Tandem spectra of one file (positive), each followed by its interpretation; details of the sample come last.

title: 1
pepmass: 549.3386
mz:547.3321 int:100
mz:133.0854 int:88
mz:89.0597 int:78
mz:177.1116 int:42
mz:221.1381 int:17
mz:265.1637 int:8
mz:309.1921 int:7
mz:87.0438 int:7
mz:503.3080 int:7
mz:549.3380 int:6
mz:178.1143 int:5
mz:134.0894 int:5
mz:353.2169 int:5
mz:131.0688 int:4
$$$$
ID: Low-mass fragments fit 89.0597 C4H9O2+, 87.0438 C4H7O2+. No confident formula. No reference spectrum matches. Eluted at 2.9 min.

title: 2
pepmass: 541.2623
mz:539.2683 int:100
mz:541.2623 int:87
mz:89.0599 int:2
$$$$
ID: Ion formula probably C22H46KO12+. Another ion of the same compound would help confirm this. Eluted at 2.8 min.

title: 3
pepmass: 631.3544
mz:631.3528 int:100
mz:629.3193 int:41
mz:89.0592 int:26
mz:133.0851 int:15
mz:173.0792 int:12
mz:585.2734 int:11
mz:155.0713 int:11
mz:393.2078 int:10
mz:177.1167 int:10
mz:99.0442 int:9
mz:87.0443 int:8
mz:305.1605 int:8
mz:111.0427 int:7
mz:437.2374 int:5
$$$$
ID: Ion formula probably C28H55O15+. Eluted at 2.9 min.

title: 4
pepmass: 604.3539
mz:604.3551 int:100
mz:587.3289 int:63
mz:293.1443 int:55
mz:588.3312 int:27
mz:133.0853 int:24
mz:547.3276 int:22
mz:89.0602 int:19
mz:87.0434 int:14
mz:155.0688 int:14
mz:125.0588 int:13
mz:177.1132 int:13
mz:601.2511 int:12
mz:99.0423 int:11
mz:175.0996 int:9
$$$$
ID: Likely formula C26H50O14 ([M+NH4]+, ion C26H54NO14+). This scan alone may not settle the call. Eluted at 2.9 min.
Peaks:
87.0434 C4H7O2+
89.0602 C4H9O2+
125.0588 C7H9O2+
133.0853 C6H13O3+
175.0996 C11H13NO+•
587.3289 C26H51O14+ loss of NH3
604.3551 C26H54NO14+ precursor

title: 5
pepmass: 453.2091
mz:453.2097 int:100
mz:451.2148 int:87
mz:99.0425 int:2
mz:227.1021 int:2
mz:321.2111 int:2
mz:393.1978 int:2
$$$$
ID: Ion formula C18H38KO10+; adduct and structure open. Another ion of the same compound would help confirm this. Eluted at 2.6 min.

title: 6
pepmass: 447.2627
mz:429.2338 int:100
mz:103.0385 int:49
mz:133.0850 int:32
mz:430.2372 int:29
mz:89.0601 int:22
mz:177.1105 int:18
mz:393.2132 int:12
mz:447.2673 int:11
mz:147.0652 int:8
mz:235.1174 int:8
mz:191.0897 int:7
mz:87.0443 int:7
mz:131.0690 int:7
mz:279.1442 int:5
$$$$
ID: Low-mass fragments fit 103.0385 C4H7O3+, 89.0601 C4H9O2+, 87.0443 C4H7O2+. No confident formula. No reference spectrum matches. Eluted at 2.6 min.

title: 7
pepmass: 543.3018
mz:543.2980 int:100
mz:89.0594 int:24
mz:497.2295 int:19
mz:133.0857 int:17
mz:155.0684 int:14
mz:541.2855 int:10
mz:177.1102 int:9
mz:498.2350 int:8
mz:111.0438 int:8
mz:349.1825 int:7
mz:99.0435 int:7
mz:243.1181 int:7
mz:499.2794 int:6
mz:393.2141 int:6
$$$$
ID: Ion formula probably C24H47O13+. This scan alone may not settle the call. Eluted at 2.8 min.

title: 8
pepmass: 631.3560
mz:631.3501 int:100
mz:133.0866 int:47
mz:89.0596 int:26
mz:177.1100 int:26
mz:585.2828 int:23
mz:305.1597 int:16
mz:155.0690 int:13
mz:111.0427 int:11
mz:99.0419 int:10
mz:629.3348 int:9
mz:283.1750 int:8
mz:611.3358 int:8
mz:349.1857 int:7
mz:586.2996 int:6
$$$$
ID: Ion formula probably C28H55O15+. This scan alone may not settle the call. Eluted at 2.9 min.
Peaks:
89.0596 C4H9O2+
133.0866 C6H13O3+
155.0690 C8H11O3+
283.1750 C12H27O7+
305.1597 C14H25O7+
349.1857 C16H29O8+
631.3501 C28H55O15+ precursor
Ranked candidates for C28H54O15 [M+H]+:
CC(=O)OCCOCCOCCOCCOCCOCCOCCOCCOCCOCCOCCOCCOC(C)=O: 10%
COC(=O)CCOCCOCCOCCOCCOCCOCCOCCOCCOCCOCCOCCOC(C)=O: 7%
COC(=O)CCOCCOCCOCCOCCOCCOCCOCCOCCOCCOCCOCCC(=O)OC: 6%
COCC(OC)C(OC1OC(COC2OC(COC)C(OC)C(OC)C2OC)C(OC)C(OC)C1OC)C(COC)OC: 6%
O=C(O)CCCCC(=O)OCCOCCOCCOCCOCCOCCOCCOCCOCCOCCOCCO: 5%
none of these: 66%

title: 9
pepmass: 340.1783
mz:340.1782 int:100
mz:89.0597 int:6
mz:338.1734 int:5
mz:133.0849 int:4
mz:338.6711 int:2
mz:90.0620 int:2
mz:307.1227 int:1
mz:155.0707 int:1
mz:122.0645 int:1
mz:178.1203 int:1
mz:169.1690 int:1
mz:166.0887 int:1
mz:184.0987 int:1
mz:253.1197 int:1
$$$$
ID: Low-mass fragments fit 169.1690 C10H21N2+, 89.0597 C4H9O2+. No confident formula. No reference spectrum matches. Eluted at 3.0 min.

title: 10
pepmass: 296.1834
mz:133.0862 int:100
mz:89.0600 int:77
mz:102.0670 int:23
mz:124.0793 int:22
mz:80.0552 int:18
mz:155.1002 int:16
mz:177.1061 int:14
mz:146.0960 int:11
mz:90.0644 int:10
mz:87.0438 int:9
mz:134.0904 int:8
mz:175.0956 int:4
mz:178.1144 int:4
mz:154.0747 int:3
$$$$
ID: Likely formula C16H25NO4 ([M+H]+, ion C16H26NO4+). This scan alone may not settle the call. Eluted at 3.0 min.
Peaks:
87.0438 C4H7O2+
146.0960 C10H12N+

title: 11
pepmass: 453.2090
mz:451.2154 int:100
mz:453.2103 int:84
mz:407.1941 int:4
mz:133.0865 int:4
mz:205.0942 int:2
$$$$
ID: Ion formula C18H38KO10+; adduct and structure open. Another ion of the same compound would help confirm this. Eluted at 2.6 min.

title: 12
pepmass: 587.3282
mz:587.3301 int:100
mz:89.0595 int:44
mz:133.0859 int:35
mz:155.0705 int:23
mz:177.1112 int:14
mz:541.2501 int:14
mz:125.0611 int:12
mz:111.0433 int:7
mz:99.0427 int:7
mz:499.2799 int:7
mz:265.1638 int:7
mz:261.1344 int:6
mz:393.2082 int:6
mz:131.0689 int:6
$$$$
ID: Ion formula probably C26H51O14+. Eluted at 2.8 min.
Peaks:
89.0595 C4H9O2+
111.0433 C6H7O2+
133.0859 C6H13O3+
155.0705 C8H11O3+
177.1112 C8H17O4+
261.1344 C12H21O6+
265.1638 C12H25O6+
587.3301 C26H51O14+ precursor
Ranked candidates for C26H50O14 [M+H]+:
CC(=O)OCCOCCOCCOCCOCCOCCOCCOCCOCCOCCOCCOC(C)=O: 15%
O=C(O)CCCCC(=O)OCCOCCOCCOCCOCCOCCOCCOCCOCCOCCO: 7%
COC(=O)CCOCCOCCOCCOCCOCCOCCOCCOCCOCCOCCC(=O)OC: 5%
C=C(C)OC(=O)C(COCCOCCOCCOCCOCCO)OCCOCCOCCOCCOCCO: 4%
COC(=O)CCOCCOCCOCCOCCOCCOCCOCCOCCOCCOCCOC(C)=O: 3%
none of these: 66%

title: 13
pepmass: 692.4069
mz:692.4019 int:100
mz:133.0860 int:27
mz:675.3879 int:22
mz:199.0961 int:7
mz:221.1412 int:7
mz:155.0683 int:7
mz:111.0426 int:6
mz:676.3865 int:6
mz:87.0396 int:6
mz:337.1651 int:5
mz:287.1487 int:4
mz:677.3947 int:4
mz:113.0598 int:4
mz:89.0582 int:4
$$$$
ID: Ion formula C30H62NO16+; adduct and structure open. This scan alone may not settle the call. Eluted at 3.0 min.

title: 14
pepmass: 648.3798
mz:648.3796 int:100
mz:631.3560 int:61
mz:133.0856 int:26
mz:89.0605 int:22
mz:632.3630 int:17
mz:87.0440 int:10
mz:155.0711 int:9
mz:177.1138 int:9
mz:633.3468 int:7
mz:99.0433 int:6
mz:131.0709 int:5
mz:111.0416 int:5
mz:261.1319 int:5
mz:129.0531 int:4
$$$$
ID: Likely formula C28H54O15 ([M+NH4]+, ion C28H58NO15+). Eluted at 2.9 min.
Peaks:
87.0440 C4H7O2+
89.0605 C4H9O2+
99.0433 C5H7O2+
131.0709 C6H11O3+
133.0856 C6H13O3+
177.1138 C11H15NO+•
261.1319 C12H21O6+
631.3560 C28H55O15+ loss of NH3
648.3796 C28H58NO15+ precursor
Ranked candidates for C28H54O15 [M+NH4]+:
OCCOCCOCCOCCOCCOCCOC1COC2C(OCCOCCOCCOCCOCCO)COC12 (in silico): 8%
O=C(O)CCCCC(=O)OCCOCCOCCOCCOCCOCCOCCOCCOCCOCCOCCO: 5%
none of these: 87%

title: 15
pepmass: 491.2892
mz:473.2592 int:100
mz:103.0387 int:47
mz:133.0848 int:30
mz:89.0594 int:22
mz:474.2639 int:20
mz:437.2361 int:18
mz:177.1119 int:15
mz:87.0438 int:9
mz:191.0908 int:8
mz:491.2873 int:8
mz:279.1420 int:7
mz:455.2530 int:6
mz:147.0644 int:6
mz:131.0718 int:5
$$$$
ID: Ion formula probably C28H44O5P+. This spectrum alone may not be enough to confirm it. Eluted at 2.7 min.

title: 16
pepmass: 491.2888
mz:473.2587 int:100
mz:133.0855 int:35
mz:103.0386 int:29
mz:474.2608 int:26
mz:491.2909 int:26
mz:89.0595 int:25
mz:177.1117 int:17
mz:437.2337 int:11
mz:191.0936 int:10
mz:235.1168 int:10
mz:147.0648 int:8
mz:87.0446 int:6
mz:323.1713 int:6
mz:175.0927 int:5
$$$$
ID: Ion formula probably C28H44O5P+. This spectrum alone may not be enough to confirm it. Eluted at 2.7 min.

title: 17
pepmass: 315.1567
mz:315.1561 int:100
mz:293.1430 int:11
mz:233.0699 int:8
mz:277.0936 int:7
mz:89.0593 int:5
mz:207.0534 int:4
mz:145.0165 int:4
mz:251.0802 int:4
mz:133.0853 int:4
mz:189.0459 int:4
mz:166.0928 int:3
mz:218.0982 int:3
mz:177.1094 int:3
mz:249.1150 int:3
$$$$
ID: Ion formula probably C19H23O4+. This scan alone may not settle the call. Eluted at 2.9 min.

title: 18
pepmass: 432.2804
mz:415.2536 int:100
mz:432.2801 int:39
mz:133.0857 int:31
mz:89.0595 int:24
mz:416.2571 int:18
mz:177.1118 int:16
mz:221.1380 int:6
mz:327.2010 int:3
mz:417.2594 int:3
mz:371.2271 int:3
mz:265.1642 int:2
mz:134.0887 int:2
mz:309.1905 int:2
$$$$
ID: [M+NH4]+ of C18H38O10, probably Nonaethylene glycol, OCCOCCOCCOCCOCCOCCOCCOCCOCCO. Eluted at 2.6 min.
Peaks:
89.0595 C4H9O2+
133.0857 C6H13O3+
177.1118 C8H17O4+
221.1380 C10H21O5+
415.2536 C18H39O10+ loss of NH3
432.2801 C18H42NO10+ precursor
Ranked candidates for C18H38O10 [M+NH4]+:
Nonaethylene glycol, OCCOCCOCCOCCOCCOCCOCCOCCOCCO: 87%
none of these: 13%

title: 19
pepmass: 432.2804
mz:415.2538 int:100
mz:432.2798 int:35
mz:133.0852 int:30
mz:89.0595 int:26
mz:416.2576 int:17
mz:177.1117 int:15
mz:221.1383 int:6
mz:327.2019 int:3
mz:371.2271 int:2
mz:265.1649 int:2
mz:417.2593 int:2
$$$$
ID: [M+NH4]+ of C18H38O10, probably Nonaethylene glycol, OCCOCCOCCOCCOCCOCCOCCOCCOCCO. Likely class: Organooxygen compounds. Eluted at 2.6 min.
Peaks:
89.0595 C4H9O2+
133.0852 C6H13O3+
177.1117 C8H17O4+
221.1383 C10H21O5+
415.2538 C18H39O10+ loss of NH3
432.2798 C18H42NO10+ precursor
Ranked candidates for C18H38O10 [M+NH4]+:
Nonaethylene glycol, OCCOCCOCCOCCOCCOCCOCCOCCOCCO: 87%
none of these: 13%

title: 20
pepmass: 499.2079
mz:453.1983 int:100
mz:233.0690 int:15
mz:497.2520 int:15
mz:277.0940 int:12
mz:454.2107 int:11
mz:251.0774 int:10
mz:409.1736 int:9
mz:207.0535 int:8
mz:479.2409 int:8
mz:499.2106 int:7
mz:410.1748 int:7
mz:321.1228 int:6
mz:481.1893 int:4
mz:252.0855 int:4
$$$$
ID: Formula candidates: C26H31N2O8+ 0.12. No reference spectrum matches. Eluted at 2.6 min.

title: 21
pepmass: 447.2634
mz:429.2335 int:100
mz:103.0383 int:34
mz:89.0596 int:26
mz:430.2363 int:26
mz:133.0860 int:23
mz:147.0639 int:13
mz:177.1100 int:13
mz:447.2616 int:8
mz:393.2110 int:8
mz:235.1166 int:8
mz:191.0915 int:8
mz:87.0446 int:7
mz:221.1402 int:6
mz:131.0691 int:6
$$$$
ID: Low-mass fragments fit 133.0860 C6H13O3+, 103.0383 C4H7O3+, 89.0596 C4H9O2+, 87.0446 C4H7O2+. No confident formula. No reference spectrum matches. Eluted at 2.6 min.

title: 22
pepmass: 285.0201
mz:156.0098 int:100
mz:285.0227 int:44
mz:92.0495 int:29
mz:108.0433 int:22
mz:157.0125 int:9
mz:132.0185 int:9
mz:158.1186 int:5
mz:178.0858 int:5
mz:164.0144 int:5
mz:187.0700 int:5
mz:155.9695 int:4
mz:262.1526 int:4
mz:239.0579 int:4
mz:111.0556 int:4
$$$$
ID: [M+H]+ of C10H9ClN4O2S, probably Sulfachloropyridazine, Nc1ccc(S(=O)(=O)Nc2ccc(Cl)nn2)cc1. Likely class: Benzene and substituted derivatives. Eluted at 2.8 min.
Peaks:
92.0495 C6H6N+
108.0433 C6H6NO+
156.0098 C4H4N4OS+•
285.0227 C10H10ClN4O2S+ precursor
Ranked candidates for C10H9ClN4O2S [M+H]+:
Sulfachloropyridazine, Nc1ccc(S(=O)(=O)Nc2ccc(Cl)nn2)cc1: 86%
Sulfaclozine, Nc1ccc(S(=O)(=O)Nc2cncc(Cl)n2)cc1: 4%
none of these: 10%

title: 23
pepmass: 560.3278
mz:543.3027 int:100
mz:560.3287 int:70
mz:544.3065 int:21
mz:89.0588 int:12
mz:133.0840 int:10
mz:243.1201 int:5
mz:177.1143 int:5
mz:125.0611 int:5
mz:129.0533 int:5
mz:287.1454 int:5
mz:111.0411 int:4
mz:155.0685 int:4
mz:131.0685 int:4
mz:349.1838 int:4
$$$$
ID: Likely formula C24H46O13 ([M+NH4]+, ion C24H50NO13+). This scan alone may not settle the call. Eluted at 2.8 min.
Peaks:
89.0588 C4H9O2+
543.3027 C24H47O13+ loss of NH3
560.3287 C24H50NO13+ precursor
Ranked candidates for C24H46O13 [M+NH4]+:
OCCOCCOCCOCCOCCOC1COC2C(OCCOCCOCCOCCO)COC12 (in silico): 8%
OCCOCCOCCOCCOCCOC=COC=COCCOCCOCCOCCOCCO (in silico): 6%
none of these: 86%

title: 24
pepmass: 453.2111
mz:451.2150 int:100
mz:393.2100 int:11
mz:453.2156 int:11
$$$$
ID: Ion formula probably C18H38KO10+. Another ion of the same compound would help confirm this. Some main peaks are unassigned, so the spectrum may be mixed. Eluted at 2.6 min.

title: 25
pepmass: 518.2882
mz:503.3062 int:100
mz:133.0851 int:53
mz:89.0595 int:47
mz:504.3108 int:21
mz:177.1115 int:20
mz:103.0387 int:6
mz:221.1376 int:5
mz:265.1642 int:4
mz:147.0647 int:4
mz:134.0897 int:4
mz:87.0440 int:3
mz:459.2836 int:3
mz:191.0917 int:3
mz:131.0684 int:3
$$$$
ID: Low-mass fragments fit 103.0387 C4H7O3+, 89.0595 C4H9O2+. No confident formula. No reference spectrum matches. Eluted at 2.8 min.

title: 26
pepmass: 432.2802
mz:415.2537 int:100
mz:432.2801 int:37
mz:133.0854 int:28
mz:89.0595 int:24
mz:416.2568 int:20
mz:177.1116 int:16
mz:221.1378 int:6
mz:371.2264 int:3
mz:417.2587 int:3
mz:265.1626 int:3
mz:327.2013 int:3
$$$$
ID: [M+NH4]+ of C18H38O10, probably Nonaethylene glycol, OCCOCCOCCOCCOCCOCCOCCOCCOCCO. Likely class: Organooxygen compounds. Eluted at 2.6 min.
Peaks:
89.0595 C4H9O2+
133.0854 C6H13O3+
177.1116 C8H17O4+
221.1378 C10H21O5+
415.2537 C18H39O10+ loss of NH3
432.2801 C18H42NO10+ precursor
Ranked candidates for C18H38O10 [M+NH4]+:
Nonaethylene glycol, OCCOCCOCCOCCOCCOCCOCCOCCOCCO: 87%
none of these: 13%

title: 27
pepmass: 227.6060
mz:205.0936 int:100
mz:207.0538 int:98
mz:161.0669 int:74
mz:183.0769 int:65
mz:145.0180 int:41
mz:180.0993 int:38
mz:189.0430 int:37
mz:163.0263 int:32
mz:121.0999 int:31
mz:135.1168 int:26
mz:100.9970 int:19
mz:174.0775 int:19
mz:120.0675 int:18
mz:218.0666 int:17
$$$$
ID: No confident formula. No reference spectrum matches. Eluted at 2.6 min.

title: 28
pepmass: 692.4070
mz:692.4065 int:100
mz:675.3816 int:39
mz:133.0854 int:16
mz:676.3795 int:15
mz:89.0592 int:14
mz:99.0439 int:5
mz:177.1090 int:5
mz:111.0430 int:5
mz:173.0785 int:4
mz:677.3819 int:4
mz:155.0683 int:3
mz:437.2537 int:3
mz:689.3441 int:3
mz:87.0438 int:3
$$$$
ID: Likely formula C30H58O16 ([M+NH4]+, ion C30H62NO16+). Eluted at 3.0 min.
Peaks:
87.0438 C4H7O2+
89.0592 C4H9O2+
99.0439 C5H7O2+
111.0430 C6H7O2+
133.0854 C6H13O3+
675.3816 C30H59O16+ loss of NH3
692.4065 C30H62NO16+ precursor
Ranked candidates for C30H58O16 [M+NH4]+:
OCCOCCOCCOCCOCCOCCOC1COC2C(OCCOCCOCCOCCOCCOCCO)COC12 (in silico): 8%
O=C(O)CCCCC(=O)OCCOCCOCCOCCOCCOCCOCCOCCOCCOCCOCCOCCO: 4%
O=C(CCCCC(=O)OCCOCCOCCOCCOCCOCCO)OCCOCCOCCOCCOCCOCCO (in silico): 3%
none of these: 85%

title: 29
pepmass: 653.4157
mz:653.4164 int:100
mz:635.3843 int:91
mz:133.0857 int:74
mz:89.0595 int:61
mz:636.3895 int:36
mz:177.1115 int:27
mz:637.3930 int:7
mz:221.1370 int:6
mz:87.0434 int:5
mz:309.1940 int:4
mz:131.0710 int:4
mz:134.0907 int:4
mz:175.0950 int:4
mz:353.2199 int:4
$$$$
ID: Low-mass fragments fit 89.0595 C4H9O2+, 87.0434 C4H7O2+. No confident formula. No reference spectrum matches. Eluted at 3.0 min.

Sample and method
Organism: Homo sapiens
Acquired on: maXis
Study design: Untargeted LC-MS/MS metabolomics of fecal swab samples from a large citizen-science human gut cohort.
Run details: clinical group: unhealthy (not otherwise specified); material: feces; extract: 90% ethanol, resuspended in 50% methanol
Project: AmericanGut3K dataset
